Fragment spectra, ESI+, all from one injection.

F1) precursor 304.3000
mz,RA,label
91.054,406,C7H7+
212.237,234,C14H30N+ (C7H8 lost)
304.300,999,C21H38N+ (precursor)
Annotation?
Benzododecinium, CCCCCCCCCCCC[N+](C)(C)Cc1ccccc1 or a close isomer (C21H38N, [M]+). Class: Benzene and substituted derivatives. (p = 0.97). tR 589 s.
Chance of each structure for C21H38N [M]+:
Benzododecinium, CCCCCCCCCCCC[N+](C)(C)Cc1ccccc1 (97%)
none of these (3%)

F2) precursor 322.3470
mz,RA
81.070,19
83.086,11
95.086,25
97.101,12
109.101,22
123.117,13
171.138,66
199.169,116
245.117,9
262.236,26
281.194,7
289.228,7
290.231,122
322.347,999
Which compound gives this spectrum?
Ion formula probably C22H44N+. Another ion of the same compound would help confirm this. tR 599 s.

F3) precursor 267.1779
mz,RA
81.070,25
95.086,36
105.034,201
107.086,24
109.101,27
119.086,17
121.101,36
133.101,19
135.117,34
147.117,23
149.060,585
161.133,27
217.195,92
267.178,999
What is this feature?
Ion formula probably C16H27OS+. This scan alone may not settle the call. tR 604 s.

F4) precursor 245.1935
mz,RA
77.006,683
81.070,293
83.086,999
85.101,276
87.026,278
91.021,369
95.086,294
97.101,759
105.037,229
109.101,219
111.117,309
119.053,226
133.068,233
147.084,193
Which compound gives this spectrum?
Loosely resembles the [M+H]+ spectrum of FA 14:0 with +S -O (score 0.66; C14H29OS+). Tentative formulas, best first: C14H29OS+ (100% of fragment height). If right, neutral C14H28OS, [M+H]+. Under C14H29OS+: fragment formulas: 147.084 C7H15OS+, 133.068 C6H13OS+, 119.053 C5H11OS+, 111.117 C8H15+, 109.101 C8H13+, 105.037 C4H9OS+, 97.101 C7H13+, 95.086 C7H11+, 91.021 C3H7OS+, 87.026 C4H7S+, 85.101 C6H13+, 83.086 C6H11+, 81.070 C6H9+, 77.006 C2H5OS+. tR 616 s.

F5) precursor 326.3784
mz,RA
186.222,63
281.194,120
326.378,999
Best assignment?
Ion formula probably C22H48N+. tR 620 s.

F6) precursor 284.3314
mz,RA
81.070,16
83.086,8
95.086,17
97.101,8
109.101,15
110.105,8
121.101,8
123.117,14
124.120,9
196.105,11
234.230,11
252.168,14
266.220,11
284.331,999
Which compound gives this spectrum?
Ion formula probably C19H42N+. tR 621 s.

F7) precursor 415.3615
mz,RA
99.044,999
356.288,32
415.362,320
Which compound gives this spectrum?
Probably CAR 17:0, C24H48NO4, as [M]+. What was isolated is the M+1 isotope of that ion. (p = 0.75). tR 622 s.

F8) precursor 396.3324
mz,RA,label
83.086,30,
85.101,227,C6H13+
87.044,20,
89.060,999,C4H9O2+
117.091,22,
133.086,556,C6H13O3+
141.164,23,
151.097,40,
177.112,100,C8H17O4+
195.123,31,
229.216,63,
239.149,220,C10H23O6+
273.242,25,
379.306,301,C20H43O6+ (NH3 lost)
What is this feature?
[M+NH4]+ of C20H42O6; a weak lead is 2-[2-[2-[2-(2-decoxyethoxy)ethoxy]ethoxy]ethoxy]ethanol, CCCCCCCCCCOCCOCCOCCOCCOCCO or something close to it. (p = 0.51). tR 627 s.
Chance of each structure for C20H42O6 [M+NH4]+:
2-[2-[2-[2-(2-decoxyethoxy)ethoxy]ethoxy]ethoxy]ethanol, CCCCCCCCCCOCCOCCOCCOCCOCCO (51%)
CCCCC(C)CCCCOCCOCCOCCOCCOCCO (6%)
CCCCCCC(C)CCOCCOCCOCCOCCOCCO (5%)
CC(C)CCCCCCCOCCOCCOCCOCCOCCO (4%)
CCCCCC(C)CCCOCCOCCOCCOCCOCCO (4%)
none of these (30%)

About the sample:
Source given for the study: environmental samples
Mass spectrometer: Q Exactive
Preparation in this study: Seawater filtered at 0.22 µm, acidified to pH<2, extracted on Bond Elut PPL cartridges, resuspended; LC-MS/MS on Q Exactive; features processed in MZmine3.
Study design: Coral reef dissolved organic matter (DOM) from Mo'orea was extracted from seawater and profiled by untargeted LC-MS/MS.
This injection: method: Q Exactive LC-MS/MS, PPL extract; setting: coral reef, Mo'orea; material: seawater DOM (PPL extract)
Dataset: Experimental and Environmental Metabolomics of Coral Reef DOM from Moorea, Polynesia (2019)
